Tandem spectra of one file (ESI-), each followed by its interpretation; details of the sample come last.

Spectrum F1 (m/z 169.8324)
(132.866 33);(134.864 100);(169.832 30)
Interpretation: Reads as inorganic or metal-containing ion. This scan alone may not settle the call. RT 1 s. Collision energy 30.

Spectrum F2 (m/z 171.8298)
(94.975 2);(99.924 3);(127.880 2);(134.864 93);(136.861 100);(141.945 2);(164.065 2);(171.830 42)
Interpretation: Reads as inorganic or metal-containing ion. This scan alone may not settle the call. RT 1 s. Collision energy 30.

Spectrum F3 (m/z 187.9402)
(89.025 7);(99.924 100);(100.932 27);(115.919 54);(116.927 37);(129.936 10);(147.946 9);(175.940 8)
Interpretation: Reads as inorganic or metal-containing ion. RT 2 s. Collision energy 30.

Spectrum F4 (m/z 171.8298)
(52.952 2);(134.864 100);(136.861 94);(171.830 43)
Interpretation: Reads as inorganic or metal-containing ion. This scan alone may not settle the call. RT 4 s. Collision energy 30.

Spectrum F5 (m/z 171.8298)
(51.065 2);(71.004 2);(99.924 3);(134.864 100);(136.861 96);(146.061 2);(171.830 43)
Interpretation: Reads as inorganic or metal-containing ion. This scan alone may not settle the call. RT 8 s. Collision energy 30.

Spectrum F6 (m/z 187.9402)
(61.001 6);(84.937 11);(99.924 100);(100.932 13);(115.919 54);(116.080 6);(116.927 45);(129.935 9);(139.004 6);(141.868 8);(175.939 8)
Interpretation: Reads as inorganic or metal-containing ion. RT 8 s. Collision energy 30.

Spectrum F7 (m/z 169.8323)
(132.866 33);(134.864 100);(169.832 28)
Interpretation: Reads as inorganic or metal-containing ion. This scan alone may not settle the call. RT 10 s. Collision energy 30.

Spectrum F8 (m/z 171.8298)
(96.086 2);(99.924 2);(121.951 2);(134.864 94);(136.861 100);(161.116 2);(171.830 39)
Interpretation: Reads as inorganic or metal-containing ion. This scan alone may not settle the call. RT 11 s. Collision energy 30.

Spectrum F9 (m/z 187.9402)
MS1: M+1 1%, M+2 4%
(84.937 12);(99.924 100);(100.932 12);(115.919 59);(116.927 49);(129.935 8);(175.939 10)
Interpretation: Reads as inorganic or metal-containing ion. RT 11 s. Collision energy 30.

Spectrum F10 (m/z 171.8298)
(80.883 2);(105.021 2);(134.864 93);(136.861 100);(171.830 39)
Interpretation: Reads as inorganic or metal-containing ion. RT 14 s. Collision energy 30.

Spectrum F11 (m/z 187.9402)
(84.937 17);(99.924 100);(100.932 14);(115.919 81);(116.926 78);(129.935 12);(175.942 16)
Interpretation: Reads as inorganic or metal-containing ion. RT 15 s. Collision energy 30.

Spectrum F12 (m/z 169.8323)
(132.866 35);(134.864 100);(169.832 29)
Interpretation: Reads as inorganic or metal-containing ion. This scan alone may not settle the call. RT 17 s. Collision energy 30.

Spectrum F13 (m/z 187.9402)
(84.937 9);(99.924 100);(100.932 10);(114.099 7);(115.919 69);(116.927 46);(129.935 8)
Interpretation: Reads as inorganic or metal-containing ion. RT 18 s. Collision energy 30.

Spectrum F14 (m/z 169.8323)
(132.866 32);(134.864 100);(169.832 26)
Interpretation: Reads as inorganic or metal-containing ion. This scan alone may not settle the call. RT 20 s. Collision energy 30.

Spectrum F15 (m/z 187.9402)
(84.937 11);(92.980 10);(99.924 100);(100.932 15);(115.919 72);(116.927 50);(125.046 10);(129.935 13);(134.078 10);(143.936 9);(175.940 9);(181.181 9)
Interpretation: Reads as inorganic or metal-containing ion. RT 21 s. Collision energy 30.

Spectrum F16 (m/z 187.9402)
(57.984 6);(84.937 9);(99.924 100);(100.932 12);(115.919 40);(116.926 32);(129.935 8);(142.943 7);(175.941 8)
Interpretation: Reads as inorganic or metal-containing ion. RT 24 s. Collision energy 30.

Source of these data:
MS platform: Thermo Q Exactive Plus Orbitrap
Sample: method: HILIC, negative mode; run type: pooled QC; material: Jejunum
Data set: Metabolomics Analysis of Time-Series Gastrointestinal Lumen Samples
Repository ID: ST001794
